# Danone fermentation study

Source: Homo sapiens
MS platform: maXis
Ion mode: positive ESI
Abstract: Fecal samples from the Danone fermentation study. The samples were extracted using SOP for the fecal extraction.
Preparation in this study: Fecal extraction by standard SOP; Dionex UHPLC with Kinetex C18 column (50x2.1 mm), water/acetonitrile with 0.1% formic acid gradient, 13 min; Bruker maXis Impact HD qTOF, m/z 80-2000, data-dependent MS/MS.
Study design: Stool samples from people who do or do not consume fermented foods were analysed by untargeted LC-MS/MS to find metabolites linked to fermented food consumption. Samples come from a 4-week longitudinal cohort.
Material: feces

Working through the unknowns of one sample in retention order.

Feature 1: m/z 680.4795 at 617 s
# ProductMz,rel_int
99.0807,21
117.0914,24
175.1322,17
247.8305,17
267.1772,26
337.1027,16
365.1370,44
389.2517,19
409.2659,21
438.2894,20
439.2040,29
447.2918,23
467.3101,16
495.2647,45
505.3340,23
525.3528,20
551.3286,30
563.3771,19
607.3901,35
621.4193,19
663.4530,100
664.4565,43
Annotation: Precursor loses NH3 to 663.4530. Likely Tris(2,4-di-tert-butylphenyl)phosphate, CC(C)(C)c1ccc(OP(=O)(Oc2ccc(C(C)(C)C)cc2C(C)(C)C)Oc2ccc(C(C)(C)C)cc2C(C)(C)C)c(C(C)(C)C)c1 (C42H63O4P, [M+NH4]+).

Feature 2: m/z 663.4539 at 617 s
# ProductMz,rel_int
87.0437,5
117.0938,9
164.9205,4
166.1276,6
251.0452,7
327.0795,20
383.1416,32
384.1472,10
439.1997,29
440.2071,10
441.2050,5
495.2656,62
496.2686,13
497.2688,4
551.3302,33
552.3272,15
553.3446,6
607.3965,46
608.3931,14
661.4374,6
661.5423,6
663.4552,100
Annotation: C42H63O4P, seen as [M+H]+; assigned to Tris(2,4-di-tert-butylphenyl)phosphate, CC(C)(C)c1ccc(OP(=O)(Oc2ccc(C(C)(C)C)cc2C(C)(C)C)Oc2ccc(C(C)(C)C)cc2C(C)(C)C)c(C(C)(C)C)c1.

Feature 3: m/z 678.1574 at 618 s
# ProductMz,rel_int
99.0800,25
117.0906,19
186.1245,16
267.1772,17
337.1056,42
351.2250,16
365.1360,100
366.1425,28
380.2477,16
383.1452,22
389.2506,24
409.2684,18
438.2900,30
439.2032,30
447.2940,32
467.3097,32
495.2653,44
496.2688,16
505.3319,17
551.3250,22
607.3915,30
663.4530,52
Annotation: By mass alone: 117.0906 C6H13O2+, 99.0800 C6H11O+. Formula: undetermined. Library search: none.

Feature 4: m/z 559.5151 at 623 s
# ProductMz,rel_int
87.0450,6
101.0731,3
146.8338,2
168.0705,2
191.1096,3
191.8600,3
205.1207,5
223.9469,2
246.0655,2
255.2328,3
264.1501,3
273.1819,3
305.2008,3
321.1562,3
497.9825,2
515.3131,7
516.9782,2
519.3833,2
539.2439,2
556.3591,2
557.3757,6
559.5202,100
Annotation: Best ion formula, uncertain: C34H68N2NaO2+. Another ion of the same compound would help confirm this.

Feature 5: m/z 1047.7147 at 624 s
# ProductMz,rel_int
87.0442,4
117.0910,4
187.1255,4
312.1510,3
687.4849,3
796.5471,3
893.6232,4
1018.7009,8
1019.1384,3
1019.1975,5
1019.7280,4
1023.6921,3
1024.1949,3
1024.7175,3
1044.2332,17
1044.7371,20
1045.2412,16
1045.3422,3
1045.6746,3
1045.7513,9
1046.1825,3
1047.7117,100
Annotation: By mass alone: 117.0910 C6H13O2+, 87.0442 C4H7O2+. Formula: undetermined. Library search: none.

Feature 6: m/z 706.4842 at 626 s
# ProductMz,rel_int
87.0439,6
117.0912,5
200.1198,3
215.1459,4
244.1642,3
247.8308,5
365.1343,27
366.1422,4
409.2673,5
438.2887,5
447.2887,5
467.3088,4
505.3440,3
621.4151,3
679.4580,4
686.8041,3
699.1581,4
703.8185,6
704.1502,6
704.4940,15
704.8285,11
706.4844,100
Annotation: By mass alone: 117.0912 C6H13O2+, 87.0439 C4H7O2+. Formula: undetermined. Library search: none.

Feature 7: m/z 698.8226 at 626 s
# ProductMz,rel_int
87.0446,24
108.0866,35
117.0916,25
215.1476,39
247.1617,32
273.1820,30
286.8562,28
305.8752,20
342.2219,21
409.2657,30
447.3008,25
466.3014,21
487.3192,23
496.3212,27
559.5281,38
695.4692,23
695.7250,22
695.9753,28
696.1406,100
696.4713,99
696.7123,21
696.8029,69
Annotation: By mass alone: 117.0916 C6H13O2+, 87.0446 C4H7O2+. Formula: undetermined. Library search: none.

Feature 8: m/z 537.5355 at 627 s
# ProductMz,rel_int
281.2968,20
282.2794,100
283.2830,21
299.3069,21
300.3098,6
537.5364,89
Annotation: [M+H]+ of C34H68N2O2; a weak lead is N-[2-(hexadecanoylamino)ethyl]hexadecanamide, CCCCCCCCCCCCCCCC(=O)NCCNC(=O)CCCCCCCCCCCCCCC or something close to it. A better scan would help confirm this.
Structure candidates for C34H68N2O2 [M+H]+, most likely first: N-[2-(hexadecanoylamino)ethyl]hexadecanamide, CCCCCCCCCCCCCCCC(=O)NCCNC(=O)CCCCCCCCCCCCCCC (70%); something else (30%)

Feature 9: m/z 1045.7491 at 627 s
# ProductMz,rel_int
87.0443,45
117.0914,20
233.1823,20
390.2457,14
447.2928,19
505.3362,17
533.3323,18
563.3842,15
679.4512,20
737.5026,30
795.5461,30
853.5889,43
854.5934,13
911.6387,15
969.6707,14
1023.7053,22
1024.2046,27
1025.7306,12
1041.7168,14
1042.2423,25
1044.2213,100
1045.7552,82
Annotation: By mass alone: 117.0914 C6H13O2+, 87.0443 C4H7O2+. Formula: undetermined. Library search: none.

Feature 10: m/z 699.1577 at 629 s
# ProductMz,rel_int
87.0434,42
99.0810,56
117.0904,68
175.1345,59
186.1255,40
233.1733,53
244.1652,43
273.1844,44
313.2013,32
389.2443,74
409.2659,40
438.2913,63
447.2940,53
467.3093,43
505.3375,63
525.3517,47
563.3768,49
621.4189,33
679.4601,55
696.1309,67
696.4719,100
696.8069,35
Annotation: By mass alone: 99.0810 C6H11O+. Formula: undetermined. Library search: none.

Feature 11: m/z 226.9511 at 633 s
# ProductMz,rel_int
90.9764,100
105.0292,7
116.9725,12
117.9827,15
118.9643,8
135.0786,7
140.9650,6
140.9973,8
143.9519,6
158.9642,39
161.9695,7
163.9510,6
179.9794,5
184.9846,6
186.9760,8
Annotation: Likely inorganic or metal-containing ion.

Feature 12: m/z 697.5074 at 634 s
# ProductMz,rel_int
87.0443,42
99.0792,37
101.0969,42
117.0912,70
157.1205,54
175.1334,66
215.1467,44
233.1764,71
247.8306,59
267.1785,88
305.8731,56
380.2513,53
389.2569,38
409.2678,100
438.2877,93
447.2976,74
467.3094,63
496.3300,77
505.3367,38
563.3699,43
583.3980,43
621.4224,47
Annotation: By mass alone: 117.0912 C6H13O2+, 87.0443 C4H7O2+. Formula: undetermined. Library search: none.

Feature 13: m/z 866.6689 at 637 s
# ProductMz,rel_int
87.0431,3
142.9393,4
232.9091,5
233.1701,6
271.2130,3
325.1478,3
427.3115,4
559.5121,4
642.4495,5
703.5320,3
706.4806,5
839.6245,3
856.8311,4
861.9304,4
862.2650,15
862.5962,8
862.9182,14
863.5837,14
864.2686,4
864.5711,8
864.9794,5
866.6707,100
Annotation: Best ion formula, uncertain: C48H93NNaO10+. Another ion of the same compound would help confirm this.

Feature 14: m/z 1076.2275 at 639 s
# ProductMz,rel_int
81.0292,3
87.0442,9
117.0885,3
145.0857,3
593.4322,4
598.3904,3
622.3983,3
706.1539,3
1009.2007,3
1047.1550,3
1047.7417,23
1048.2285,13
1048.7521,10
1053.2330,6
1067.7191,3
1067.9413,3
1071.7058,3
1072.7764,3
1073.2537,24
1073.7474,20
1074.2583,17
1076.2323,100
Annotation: By mass alone: 145.0857 C7H13O3+, 87.0442 C4H7O2+. Formula: undetermined. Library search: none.

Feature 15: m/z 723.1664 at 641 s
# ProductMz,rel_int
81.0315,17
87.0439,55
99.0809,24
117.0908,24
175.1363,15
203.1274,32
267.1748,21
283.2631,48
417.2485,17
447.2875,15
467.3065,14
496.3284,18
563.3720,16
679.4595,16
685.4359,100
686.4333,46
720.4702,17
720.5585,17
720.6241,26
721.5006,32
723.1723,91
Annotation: By mass alone: 117.0908 C6H13O2+, 99.0809 C6H11O+, 87.0439 C4H7O2+. Formula: undetermined. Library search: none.

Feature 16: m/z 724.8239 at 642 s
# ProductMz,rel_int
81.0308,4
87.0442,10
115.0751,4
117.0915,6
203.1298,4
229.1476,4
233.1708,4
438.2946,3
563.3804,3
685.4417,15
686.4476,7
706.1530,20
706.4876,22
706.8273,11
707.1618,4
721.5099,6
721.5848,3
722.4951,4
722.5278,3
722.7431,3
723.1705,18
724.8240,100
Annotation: By mass alone: 117.0915 C6H13O2+, 115.0751 C6H11O2+, 87.0442 C4H7O2+. Formula: undetermined. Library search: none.

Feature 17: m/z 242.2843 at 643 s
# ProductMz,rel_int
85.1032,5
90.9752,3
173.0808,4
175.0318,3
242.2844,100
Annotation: Composition C16H36N+; not identified further.

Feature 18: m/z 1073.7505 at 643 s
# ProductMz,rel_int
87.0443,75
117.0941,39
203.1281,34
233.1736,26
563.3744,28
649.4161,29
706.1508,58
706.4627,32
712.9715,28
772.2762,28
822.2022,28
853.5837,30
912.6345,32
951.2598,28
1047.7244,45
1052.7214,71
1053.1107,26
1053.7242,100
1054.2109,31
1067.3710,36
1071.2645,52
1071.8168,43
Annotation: Peaks explained: 853.5837 C51H81O10+, 649.4161 C33H61O12+, 203.1281 C10H19O4+, 87.0443 C4H7O2+. Best ion formula, uncertain: C62H105O14+.

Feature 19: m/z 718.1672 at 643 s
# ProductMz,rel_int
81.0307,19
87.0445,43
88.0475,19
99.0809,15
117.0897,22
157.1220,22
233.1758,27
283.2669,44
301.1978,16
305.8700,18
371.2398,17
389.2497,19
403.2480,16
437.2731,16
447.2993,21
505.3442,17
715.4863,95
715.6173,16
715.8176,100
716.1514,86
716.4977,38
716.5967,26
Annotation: By mass alone: 157.1220 C9H17O2+, 99.0809 C6H11O+, 87.0445 C4H7O2+. Formula: undetermined. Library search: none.

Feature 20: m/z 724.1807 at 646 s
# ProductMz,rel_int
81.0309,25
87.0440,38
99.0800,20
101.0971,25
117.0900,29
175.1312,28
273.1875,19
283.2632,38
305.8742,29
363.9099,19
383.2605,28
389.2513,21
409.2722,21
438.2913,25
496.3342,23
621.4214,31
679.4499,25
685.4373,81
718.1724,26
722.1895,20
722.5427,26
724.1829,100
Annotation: By mass alone: 99.0800 C6H11O+, 87.0440 C4H7O2+. Formula: undetermined. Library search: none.

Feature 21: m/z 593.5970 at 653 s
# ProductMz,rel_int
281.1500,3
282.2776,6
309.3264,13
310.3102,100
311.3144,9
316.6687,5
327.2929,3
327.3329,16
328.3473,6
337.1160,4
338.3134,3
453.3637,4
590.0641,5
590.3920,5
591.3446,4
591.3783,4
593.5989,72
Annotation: [M+H]+ of C38H76N2O2; a weak lead is CCCCCCCCCCCCCCCCCC(=O)NCCNC(=O)CCCCCCCCCCCCCCCCC or something close to it. A better scan would help confirm this.
Structure candidates for C38H76N2O2 [M+H]+, most likely first: CCCCCCCCCCCCCCCCCC(=O)NCCNC(=O)CCCCCCCCCCCCCCCCC (62%); CC(C)CCCCCCCCCCCCCCC(=O)NCCNC(=O)CCCCCCCCCCCCCCC(C)C (7%); something else (31%)

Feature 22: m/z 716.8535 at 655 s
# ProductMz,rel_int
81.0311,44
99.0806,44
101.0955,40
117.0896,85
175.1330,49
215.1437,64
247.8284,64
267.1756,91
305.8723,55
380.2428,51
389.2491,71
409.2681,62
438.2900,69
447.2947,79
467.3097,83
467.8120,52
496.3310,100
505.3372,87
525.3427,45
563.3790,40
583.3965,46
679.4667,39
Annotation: By mass alone: 99.0806 C6H11O+. Formula: undetermined. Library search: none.
